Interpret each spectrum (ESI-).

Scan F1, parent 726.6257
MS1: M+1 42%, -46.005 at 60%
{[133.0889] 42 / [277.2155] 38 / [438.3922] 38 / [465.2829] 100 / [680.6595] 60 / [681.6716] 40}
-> Composition C43H84NO7-; not identified further. Another ion of the same compound would help confirm this. Some main peaks are unassigned, so the spectrum may be mixed. Eluted at 5.7 min. CE 20.

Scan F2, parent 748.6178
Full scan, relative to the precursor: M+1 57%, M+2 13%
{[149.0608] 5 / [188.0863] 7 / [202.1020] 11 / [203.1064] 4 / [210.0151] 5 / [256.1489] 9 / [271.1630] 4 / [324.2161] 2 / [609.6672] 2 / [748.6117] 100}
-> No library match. Formula candidates: C42H87NO7P- 0.59. Assuming C42H87NO7P-: fragment formulas: 210.0151 C5H9NO6P-, 149.0608 C9H9O2-. Eluted at 7.8 min. CE 20.

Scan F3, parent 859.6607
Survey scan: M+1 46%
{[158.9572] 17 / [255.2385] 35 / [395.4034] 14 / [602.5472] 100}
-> Best ion formula, uncertain: C52H91O9-. A better scan would help confirm this. Eluted at 6.1 min. CE 20.
Candidates for C51H90O7 [M+HCOO]-, with the chance of each: 0.30 Sitoindoside I, CCCCCCCCCCCCCCCC(=O)OCC1OC(OC2CCC3(C)C(=CCC4C3CCC3(C)C(C(C)CCC(CC)C(C)C)CCC43)C2)C(O)C(O)C1O; 0.70 something else

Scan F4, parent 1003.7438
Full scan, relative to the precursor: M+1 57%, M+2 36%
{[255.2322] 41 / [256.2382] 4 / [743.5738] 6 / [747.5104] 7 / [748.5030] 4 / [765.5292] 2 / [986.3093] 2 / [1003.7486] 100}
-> Likely formula C59H104O12 ([M-H]-, ion C59H103O12-). A better scan would help confirm this. Eluted at 6.2 min. CE 20.
Candidates for C59H104O12 [M-H]-, with the chance of each: 0.29 CCC=CCC=CCC=CCCCCCCCC(=O)OCC(COC1OC(C(=O)O)C(O)C(O)C1OC(=O)CCCCCCCCCCCCCCC)OC(=O)CCCCCCCCCCCCCCC; 0.16 CCC=CCC=CCC=CCCCCCCCC(=O)OC1C(OCC(COC(=O)CCCCCCCCCCCCCCC)OC(=O)CCCCCCCCCCCCCCC)OC(C(=O)O)C(O)C1O; 0.55 something else

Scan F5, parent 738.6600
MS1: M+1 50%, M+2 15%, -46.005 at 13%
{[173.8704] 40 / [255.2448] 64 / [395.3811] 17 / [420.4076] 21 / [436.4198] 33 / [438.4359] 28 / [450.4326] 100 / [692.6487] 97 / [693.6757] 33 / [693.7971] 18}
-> Main product ions: 692.6487 C44H86NO4-, 450.4326 C29H56NO2-, 436.4198 C28H54NO2-. Best ion formula, uncertain: C45H88NO6-. Eluted at 6.4 min. CE 20.

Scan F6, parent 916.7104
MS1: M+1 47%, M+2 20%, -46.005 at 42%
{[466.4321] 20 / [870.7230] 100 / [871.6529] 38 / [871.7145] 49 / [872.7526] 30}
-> Composition C51H98NO12-; not identified further. A better scan would help confirm this. Eluted at 5.8 min. CE 20.

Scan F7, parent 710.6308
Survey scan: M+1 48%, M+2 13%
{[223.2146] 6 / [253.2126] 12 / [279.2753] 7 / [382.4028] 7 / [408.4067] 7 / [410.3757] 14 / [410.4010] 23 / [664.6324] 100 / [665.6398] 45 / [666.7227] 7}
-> Composition C43H84NO6-; not identified further. Eluted at 6.0 min. CE 20.

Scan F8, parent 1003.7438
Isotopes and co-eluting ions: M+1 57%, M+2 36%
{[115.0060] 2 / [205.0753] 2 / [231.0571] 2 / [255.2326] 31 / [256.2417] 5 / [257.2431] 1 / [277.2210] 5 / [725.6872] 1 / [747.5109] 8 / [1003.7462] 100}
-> Likely formula C59H104O12 ([M-H]-, ion C59H103O12-). A better scan would help confirm this. Eluted at 6.2 min. CE 20.
Candidates for C59H104O12 [M-H]-, with the chance of each: 0.29 CCC=CCC=CCC=CCCCCCCCC(=O)OCC(COC1OC(C(=O)O)C(O)C(O)C1OC(=O)CCCCCCCCCCCCCCC)OC(=O)CCCCCCCCCCCCCCC; 0.16 CCC=CCC=CCC=CCCCCCCCC(=O)OC1C(OCC(COC(=O)CCCCCCCCCCCCCCC)OC(=O)CCCCCCCCCCCCCCC)OC(C(=O)O)C(O)C1O; 0.55 something else

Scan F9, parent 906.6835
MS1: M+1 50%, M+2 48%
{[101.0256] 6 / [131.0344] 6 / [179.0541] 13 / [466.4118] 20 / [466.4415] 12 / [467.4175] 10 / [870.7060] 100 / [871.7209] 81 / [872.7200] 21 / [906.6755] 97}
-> Tentatively the lipid HexCer 44:1;O4 (C50H97NO10, [M+Cl]-). A better scan would help confirm this. Eluted at 5.8 min. CE 20.

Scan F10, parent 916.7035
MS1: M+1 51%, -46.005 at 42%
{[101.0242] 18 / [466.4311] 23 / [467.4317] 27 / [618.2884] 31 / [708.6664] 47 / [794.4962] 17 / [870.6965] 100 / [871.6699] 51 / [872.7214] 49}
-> Composition C51H98NO12-; not identified further. A better scan would help confirm this. Eluted at 5.7 min. CE 20.

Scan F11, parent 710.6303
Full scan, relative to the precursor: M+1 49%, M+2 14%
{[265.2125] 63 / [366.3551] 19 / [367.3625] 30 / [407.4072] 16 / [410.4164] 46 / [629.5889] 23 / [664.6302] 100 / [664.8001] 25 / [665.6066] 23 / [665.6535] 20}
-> Best ion formula, uncertain: C43H84NO6-. Eluted at 5.9 min. CE 20.

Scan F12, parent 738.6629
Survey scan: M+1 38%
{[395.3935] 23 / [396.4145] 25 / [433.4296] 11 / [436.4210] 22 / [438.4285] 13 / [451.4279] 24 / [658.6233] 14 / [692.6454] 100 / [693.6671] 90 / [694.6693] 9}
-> Best ion formula, uncertain: C45H88NO6-. Some main peaks are unassigned, so the spectrum may be mixed. Eluted at 6.4 min. CE 20.

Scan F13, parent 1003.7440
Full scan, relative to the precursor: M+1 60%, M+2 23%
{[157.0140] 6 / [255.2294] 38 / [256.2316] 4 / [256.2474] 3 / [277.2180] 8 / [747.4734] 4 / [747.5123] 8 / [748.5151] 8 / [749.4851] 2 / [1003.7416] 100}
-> Best ion formula, uncertain: C59H103O12-. A better scan would help confirm this. Eluted at 6.2 min. CE 20.

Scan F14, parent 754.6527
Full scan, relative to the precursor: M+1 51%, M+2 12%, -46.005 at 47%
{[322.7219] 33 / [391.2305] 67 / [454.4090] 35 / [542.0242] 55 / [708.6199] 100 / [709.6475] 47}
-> Composition C45H88NO7-; not identified further. A better scan would help confirm this. Eluted at 6.2 min. CE 20.

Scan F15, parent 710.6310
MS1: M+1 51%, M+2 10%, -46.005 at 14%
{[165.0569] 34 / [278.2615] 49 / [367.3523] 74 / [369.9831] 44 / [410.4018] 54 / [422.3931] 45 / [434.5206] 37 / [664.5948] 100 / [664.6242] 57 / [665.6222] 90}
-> Best ion formula, uncertain: C43H84NO6-. Some main peaks are unassigned, so the spectrum may be mixed. Eluted at 6.0 min. CE 20.

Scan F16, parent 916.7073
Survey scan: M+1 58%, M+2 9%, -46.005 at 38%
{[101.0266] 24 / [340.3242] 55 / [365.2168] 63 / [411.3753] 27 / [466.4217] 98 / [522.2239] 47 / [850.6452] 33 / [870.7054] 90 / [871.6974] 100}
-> Composition C51H98NO12-; not identified further. Class: Sphingolipids. Eluted at 5.7 min. CE 20.

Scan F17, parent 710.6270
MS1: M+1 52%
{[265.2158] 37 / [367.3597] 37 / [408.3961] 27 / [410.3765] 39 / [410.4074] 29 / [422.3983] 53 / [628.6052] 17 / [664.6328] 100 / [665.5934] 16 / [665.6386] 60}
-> Fragment formulas: 628.6052 C42H78NO2-, 422.3983 C27H52NO2-, 367.3597 C24H47O2-, 265.2158 C17H29O2-. Composition C43H84NO6-; not identified further. Class: Sphingolipids. Eluted at 5.9 min. CE 20.

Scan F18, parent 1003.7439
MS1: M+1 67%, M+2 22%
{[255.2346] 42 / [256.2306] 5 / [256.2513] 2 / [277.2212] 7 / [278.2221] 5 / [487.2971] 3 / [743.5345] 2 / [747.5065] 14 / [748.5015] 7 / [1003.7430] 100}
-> Likely formula C59H104O12 ([M-H]-, ion C59H103O12-). A better scan would help confirm this. Eluted at 6.1 min. CE 20.
Candidates for C59H104O12 [M-H]-, with the chance of each: 0.29 CCC=CCC=CCC=CCCCCCCCC(=O)OCC(COC1OC(C(=O)O)C(O)C(O)C1OC(=O)CCCCCCCCCCCCCCC)OC(=O)CCCCCCCCCCCCCCC; 0.16 CCC=CCC=CCC=CCCCCCCCC(=O)OC1C(OCC(COC(=O)CCCCCCCCCCCCCCC)OC(=O)CCCCCCCCCCCCCCC)OC(C(=O)O)C(O)C1O; 0.55 something else

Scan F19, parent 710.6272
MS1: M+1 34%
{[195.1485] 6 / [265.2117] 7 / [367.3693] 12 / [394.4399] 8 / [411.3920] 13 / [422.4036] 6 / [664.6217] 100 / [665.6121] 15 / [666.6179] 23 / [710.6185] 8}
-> Best ion formula, uncertain: C43H84NO6-. Eluted at 6.0 min. CE 20.

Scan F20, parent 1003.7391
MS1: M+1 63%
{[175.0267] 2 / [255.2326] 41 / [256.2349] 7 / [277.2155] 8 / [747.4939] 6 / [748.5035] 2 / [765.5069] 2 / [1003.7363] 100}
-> Likely formula C59H104O12 ([M-H]-, ion C59H103O12-). A better scan would help confirm this. Eluted at 6.1 min. CE 20.
Candidates for C59H104O12 [M-H]-, with the chance of each: 0.29 CCC=CCC=CCC=CCCCCCCCC(=O)OCC(COC1OC(C(=O)O)C(O)C(O)C1OC(=O)CCCCCCCCCCCCCCC)OC(=O)CCCCCCCCCCCCCCC; 0.16 CCC=CCC=CCC=CCCCCCCCC(=O)OC1C(OCC(COC(=O)CCCCCCCCCCCCCCC)OC(=O)CCCCCCCCCCCCCCC)OC(C(=O)O)C(O)C1O; 0.55 something else

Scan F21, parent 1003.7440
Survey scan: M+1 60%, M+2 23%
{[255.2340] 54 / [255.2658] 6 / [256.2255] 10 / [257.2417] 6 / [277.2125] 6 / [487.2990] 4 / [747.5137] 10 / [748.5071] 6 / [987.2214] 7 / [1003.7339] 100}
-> Likely formula C59H104O12 ([M-H]-, ion C59H103O12-). A better scan would help confirm this. Eluted at 6.2 min. CE 20.
Candidates for C59H104O12 [M-H]-, with the chance of each: 0.29 CCC=CCC=CCC=CCCCCCCCC(=O)OCC(COC1OC(C(=O)O)C(O)C(O)C1OC(=O)CCCCCCCCCCCCCCC)OC(=O)CCCCCCCCCCCCCCC; 0.16 CCC=CCC=CCC=CCCCCCCCC(=O)OC1C(OCC(COC(=O)CCCCCCCCCCCCCCC)OC(=O)CCCCCCCCCCCCCCC)OC(C(=O)O)C(O)C1O; 0.55 something else

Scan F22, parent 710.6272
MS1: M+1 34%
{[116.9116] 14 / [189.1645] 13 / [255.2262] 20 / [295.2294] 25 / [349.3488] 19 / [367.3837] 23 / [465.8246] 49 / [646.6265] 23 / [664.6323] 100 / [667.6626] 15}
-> Composition C43H84NO6-; not identified further. A better scan would help confirm this. Eluted at 6.0 min. CE 20.

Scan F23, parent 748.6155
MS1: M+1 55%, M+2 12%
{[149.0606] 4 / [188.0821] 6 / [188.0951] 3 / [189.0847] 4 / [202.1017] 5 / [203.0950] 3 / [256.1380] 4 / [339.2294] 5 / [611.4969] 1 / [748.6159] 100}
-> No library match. Formula candidates: C42H87NO7P- 0.27. Eluted at 7.8 min. CE 20.

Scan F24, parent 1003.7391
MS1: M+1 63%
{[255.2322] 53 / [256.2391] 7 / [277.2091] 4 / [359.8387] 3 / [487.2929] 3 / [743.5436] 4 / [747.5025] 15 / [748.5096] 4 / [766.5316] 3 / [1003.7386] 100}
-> Best ion formula, uncertain: C59H103O12-. A better scan would help confirm this. Eluted at 6.1 min. CE 20.

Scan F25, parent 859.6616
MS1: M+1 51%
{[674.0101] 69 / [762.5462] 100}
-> Best ion formula, uncertain: C52H91O9-. A better scan would help confirm this. Eluted at 6.2 min. CE 20.

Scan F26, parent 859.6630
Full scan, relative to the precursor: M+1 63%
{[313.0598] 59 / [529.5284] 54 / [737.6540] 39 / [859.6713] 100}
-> Best ion formula, uncertain: C52H91O9-. A better scan would help confirm this. Eluted at 6.2 min. CE 20.

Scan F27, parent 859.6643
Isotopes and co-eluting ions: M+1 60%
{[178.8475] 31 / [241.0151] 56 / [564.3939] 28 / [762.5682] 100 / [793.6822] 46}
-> Best ion formula, uncertain: C52H91O9-. A better scan would help confirm this. Eluted at 6.2 min. CE 20.
Candidates, with the chance of each: 0.30 Sitoindoside I, CCCCCCCCCCCCCCCC(=O)OCC1OC(OC2CCC3(C)C(=CCC4C3CCC3(C)C(C(C)CCC(CC)C(C)C)CCC43)C2)C(O)C(O)C1O as [M+HCOO]-; 0.03 CCCCCCCCCCCCCCC(=O)OCC1OC(OC2CCC3(C)C(=CCC4C3CCC3(C)C(C(C)CCC(CC)C(C)C)CCC43)C2)C(O)C(O)C1O as [M+CH3COO]-; 0.67 something else

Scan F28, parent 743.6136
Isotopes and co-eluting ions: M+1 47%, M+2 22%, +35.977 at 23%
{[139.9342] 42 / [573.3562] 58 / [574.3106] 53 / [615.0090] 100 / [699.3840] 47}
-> Best ion formula, uncertain: C47H83O6-. A better scan would help confirm this. Some main peaks are unassigned, so the spectrum may be mixed. Eluted at 5.7 min. CE 20.

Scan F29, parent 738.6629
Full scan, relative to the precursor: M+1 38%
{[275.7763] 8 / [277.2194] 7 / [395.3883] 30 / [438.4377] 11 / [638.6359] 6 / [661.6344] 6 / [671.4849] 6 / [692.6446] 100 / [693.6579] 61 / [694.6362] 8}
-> Best ion formula, uncertain: C45H88NO6-. Some main peaks are unassigned, so the spectrum may be mixed. Eluted at 6.4 min. CE 20.

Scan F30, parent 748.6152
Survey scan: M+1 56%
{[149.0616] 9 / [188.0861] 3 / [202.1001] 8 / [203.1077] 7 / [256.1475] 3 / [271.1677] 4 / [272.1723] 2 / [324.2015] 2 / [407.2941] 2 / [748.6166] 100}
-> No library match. Formula candidates: C42H87NO7P- 0.36. Eluted at 7.8 min. CE 20.

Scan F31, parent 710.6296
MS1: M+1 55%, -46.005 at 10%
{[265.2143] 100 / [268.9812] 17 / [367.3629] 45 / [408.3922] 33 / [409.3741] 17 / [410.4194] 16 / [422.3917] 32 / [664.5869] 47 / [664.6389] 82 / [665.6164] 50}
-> Composition C43H84NO6-; not identified further. A better scan would help confirm this. Eluted at 5.9 min. CE 20.

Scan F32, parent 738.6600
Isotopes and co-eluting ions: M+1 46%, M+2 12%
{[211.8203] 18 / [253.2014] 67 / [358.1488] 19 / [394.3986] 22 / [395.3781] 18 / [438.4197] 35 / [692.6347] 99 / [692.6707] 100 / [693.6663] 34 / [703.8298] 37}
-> Best ion formula, uncertain: C45H88NO6-. A better scan would help confirm this. Eluted at 6.4 min. CE 20.

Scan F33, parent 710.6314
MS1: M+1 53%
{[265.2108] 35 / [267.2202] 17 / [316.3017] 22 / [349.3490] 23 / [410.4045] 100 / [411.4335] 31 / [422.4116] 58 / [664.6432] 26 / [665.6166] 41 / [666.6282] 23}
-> Composition C43H84NO6-; not identified further. A better scan would help confirm this. Some main peaks are unassigned, so the spectrum may be mixed. Eluted at 5.9 min. CE 20.

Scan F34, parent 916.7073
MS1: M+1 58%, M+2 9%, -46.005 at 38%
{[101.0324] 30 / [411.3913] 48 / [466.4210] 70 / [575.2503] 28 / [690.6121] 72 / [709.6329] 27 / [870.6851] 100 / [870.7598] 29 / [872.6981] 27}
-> Composition C51H98NO12-; not identified further. A better scan would help confirm this. Eluted at 5.7 min. CE 20.

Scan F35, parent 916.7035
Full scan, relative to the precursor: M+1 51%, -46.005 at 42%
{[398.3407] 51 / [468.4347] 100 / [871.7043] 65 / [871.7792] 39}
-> Composition C51H98NO12-; not identified further. A better scan would help confirm this. Eluted at 5.7 min. CE 20.

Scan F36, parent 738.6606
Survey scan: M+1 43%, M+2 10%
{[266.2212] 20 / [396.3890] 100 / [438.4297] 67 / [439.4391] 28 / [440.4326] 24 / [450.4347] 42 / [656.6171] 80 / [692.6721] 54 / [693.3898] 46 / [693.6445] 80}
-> Best ion formula, uncertain: C45H88NO6-. Class: Sphingolipids. A better scan would help confirm this. Eluted at 6.4 min. CE 20.

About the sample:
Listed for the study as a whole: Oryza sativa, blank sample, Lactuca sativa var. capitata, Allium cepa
Acquired on: Waters Xevo G2 Q-Tof
Sample: organism: Cucurbita maxima; cultivar: Ebisu; tissue: leaf, stem; growth med: soil (promix and vermiculite)
Title: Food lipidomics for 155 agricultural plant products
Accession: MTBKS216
